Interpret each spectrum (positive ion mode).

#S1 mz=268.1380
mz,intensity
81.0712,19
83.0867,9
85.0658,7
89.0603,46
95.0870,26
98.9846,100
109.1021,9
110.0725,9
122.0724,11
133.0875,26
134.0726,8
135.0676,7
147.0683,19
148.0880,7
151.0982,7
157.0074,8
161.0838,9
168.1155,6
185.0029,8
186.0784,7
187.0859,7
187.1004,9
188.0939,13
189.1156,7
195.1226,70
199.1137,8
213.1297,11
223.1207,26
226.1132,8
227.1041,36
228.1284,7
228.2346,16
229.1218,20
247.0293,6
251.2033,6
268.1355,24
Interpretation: By mass alone: 109.1021 C8H13+, 89.0603 C4H9O2+. Often a marker: 89.0603 (polyethylene glycol unit); isomers are possible. It comes off at 393 s.

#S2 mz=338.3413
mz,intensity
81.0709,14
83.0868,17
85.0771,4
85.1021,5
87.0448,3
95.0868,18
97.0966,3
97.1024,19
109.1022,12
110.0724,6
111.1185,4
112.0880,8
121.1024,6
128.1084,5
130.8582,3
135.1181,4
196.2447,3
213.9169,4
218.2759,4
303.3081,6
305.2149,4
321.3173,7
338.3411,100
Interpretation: Fragments: 121.1024 C9H13+, 109.1022 C8H13+, 97.1024 C7H13+, 81.0709 C6H9+. The ion is C22H44NO+. It comes off at 394 s.

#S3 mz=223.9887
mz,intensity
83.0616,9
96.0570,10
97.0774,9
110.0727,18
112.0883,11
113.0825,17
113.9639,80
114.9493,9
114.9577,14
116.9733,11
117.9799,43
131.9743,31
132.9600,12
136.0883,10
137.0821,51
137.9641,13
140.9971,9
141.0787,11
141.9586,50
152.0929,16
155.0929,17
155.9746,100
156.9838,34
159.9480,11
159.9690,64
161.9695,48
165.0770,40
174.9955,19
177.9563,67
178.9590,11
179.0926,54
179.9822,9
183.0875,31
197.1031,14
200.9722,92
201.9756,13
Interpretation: Reads as inorganic or metal-containing ion. A better scan would help confirm this. (p = 0.78). It comes off at 389 s.

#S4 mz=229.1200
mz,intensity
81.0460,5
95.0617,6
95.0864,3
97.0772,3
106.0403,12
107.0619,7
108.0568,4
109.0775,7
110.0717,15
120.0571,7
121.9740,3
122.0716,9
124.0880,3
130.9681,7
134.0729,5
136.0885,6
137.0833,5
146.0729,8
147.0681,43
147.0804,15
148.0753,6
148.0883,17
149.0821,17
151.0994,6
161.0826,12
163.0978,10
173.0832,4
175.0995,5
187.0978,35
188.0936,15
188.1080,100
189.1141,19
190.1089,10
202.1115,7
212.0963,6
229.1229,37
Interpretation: Tentative composition C11H13N6+. The call may need more than this one scan. It comes off at 389 s.

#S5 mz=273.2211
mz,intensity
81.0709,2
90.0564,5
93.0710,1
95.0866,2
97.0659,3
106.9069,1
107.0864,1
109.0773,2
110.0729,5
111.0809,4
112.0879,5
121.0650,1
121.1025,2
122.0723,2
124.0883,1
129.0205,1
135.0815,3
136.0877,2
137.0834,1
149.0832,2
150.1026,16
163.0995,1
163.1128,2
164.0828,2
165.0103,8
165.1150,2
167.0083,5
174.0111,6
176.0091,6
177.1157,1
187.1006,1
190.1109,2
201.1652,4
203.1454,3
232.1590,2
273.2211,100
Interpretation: Tentative composition C19H29O+. A better scan would help confirm this. It comes off at 392 s.

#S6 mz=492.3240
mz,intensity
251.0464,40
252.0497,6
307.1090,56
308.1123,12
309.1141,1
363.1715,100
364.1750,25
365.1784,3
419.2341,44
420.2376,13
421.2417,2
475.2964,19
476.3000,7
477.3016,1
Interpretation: Tentatively bis(2,4-ditert-butylphenyl) hydrogen phosphate, CC(C)(C)c1ccc(OP(=O)(O)Oc2ccc(C(C)(C)C)cc2C(C)(C)C)c(C(C)(C)C)c1 (C28H43O4P, [M+NH4]+). Likely class: Organic phosphoric acids and derivatives. (p = 0.64). It comes off at 390 s.
Structure candidates for C28H43O4P [M+NH4]+, most likely first: bis(2,4-ditert-butylphenyl) hydrogen phosphate, CC(C)(C)c1ccc(OP(=O)(O)Oc2ccc(C(C)(C)C)cc2C(C)(C)C)c(C(C)(C)C)c1 (64%) | bis(2,6-ditert-butylphenyl) hydrogen phosphate, CC(C)(C)c1cccc(C(C)(C)C)c1OP(=O)(O)Oc1c(C(C)(C)C)cccc1C(C)(C)C (4%) | bis(3,5-ditert-butylphenyl) hydrogen phosphate, CC(C)(C)c1cc(OP(=O)(O)Oc2cc(C(C)(C)C)cc(C(C)(C)C)c2)cc(C(C)(C)C)c1 (3%) | something else (29%)

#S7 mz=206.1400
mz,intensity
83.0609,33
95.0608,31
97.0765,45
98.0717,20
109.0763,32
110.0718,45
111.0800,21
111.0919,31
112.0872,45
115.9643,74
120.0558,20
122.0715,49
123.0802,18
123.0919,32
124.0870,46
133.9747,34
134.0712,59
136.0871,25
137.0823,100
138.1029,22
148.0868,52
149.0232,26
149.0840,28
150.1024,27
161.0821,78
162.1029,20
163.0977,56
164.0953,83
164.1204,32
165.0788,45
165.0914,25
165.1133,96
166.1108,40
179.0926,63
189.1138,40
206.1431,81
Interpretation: Mass differences fit NH3 to 189.1138, C2H7N to 161.0821. By mass alone: 148.0868 C8H10N3+, 137.0823 C6H9N4+, 134.0712 C7H8N3+. It comes off at 387 s.

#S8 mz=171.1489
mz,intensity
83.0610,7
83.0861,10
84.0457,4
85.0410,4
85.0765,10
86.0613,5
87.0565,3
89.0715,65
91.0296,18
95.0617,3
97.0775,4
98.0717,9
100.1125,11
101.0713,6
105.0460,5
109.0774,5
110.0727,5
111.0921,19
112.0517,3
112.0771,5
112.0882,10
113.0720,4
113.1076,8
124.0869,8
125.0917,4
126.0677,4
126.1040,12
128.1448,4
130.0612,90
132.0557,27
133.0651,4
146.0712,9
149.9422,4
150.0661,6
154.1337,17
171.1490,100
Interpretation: Tentative composition C9H19N2O+. A better scan would help confirm this. It comes off at 392 s.

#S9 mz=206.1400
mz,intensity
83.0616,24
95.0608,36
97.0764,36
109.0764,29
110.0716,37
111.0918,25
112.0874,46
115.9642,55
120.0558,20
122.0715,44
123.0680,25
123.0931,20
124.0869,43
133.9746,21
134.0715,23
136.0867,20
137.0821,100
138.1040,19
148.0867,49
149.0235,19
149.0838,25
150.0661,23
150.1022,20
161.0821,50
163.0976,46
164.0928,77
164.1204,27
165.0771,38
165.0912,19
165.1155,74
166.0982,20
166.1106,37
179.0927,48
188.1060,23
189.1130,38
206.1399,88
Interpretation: Tentative composition C10H16N5+. (p = 0.68). It comes off at 393 s.

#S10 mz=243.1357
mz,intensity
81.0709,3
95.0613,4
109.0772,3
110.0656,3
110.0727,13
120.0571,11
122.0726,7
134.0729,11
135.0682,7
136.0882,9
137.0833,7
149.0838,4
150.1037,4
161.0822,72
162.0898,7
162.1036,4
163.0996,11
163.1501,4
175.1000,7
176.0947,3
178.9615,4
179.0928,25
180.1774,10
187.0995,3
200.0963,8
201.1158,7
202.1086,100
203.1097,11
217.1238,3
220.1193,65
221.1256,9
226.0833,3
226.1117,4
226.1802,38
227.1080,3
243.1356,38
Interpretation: The ion is C12H15N6+. This ion alone may not settle the call. It comes off at 393 s.

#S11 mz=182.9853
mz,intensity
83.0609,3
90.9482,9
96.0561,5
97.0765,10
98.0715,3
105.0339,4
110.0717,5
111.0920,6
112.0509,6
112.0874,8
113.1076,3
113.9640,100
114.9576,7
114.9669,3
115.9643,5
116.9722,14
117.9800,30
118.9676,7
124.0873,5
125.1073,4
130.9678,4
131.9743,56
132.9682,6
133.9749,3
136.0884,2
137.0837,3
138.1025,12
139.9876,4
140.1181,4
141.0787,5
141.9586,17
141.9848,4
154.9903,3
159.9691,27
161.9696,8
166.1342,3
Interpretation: Reads as inorganic or metal-containing ion. (p = 0.80). It comes off at 392 s.

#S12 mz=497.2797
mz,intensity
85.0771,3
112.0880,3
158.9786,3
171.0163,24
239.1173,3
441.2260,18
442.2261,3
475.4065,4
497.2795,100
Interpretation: The ion is C28H43NaO4P+. This ion alone may not settle the call. It comes off at 396 s.

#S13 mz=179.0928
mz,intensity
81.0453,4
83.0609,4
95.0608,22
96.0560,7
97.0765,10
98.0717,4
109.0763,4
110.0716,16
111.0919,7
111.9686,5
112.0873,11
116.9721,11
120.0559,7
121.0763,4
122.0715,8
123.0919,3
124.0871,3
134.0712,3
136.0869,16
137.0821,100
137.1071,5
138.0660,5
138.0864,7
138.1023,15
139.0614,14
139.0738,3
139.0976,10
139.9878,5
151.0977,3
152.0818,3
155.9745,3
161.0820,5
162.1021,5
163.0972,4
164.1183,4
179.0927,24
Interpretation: Likely formula C8H10N4O ([M+H]+, ion C8H11N4O+). (p = 0.83). It comes off at 389 s.

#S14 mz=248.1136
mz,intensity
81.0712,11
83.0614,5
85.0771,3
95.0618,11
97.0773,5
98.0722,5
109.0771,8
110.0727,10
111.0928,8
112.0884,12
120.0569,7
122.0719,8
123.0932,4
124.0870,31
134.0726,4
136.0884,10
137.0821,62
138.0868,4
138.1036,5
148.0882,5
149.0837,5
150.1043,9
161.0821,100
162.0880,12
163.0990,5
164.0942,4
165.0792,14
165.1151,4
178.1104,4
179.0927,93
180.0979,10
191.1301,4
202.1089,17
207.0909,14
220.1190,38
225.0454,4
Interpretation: Candidate ion formulas, none certain: C11H14N5O2+ (74% of fragment height). The first would be C11H13N5O2 as [M+H]+. Mass differences fit CO to 220.1190, CH2O2 to 202.1089. By mass alone: 124.0870 C6H10N3+, 122.0719 C6H8N3+. It comes off at 390 s.

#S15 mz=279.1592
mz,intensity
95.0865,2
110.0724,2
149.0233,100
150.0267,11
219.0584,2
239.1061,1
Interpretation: Likely formula C16H22O4 ([M+H]+, ion C16H23O4+). Likely class: Benzene and substituted derivatives. (p = 0.98). It comes off at 388 s.
Structure candidates for C16H22O4 [M+H]+, most likely first: Dibutyl phthalate, CCCCOC(=O)c1ccccc1C(=O)OCCCC (30%) | Diisobutyl phthalate, CC(C)COC(=O)c1ccccc1C(=O)OCC(C)C (8%) | something else (62%)

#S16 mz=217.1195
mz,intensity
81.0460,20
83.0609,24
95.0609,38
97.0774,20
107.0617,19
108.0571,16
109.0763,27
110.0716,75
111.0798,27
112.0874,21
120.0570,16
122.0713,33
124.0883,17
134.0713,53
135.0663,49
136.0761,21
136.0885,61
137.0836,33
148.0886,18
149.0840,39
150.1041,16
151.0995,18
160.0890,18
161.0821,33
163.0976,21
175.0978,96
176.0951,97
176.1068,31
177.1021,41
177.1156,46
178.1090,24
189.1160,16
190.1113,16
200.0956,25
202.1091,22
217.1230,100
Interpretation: By mass alone: 134.0713 C7H8N3+, 110.0716 C5H8N3+, 95.0609 C5H7N2+. Often a marker: 110.0716 (histidine immonium); isomers are possible. It comes off at 387 s.

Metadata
Listed for the study as a whole: Homo sapiens, environmental samples
Instrument: Orbitrap (Q-Exactive)
Study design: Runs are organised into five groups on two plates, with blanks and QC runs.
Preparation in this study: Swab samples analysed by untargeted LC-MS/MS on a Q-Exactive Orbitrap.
Sample metadata: material: swab
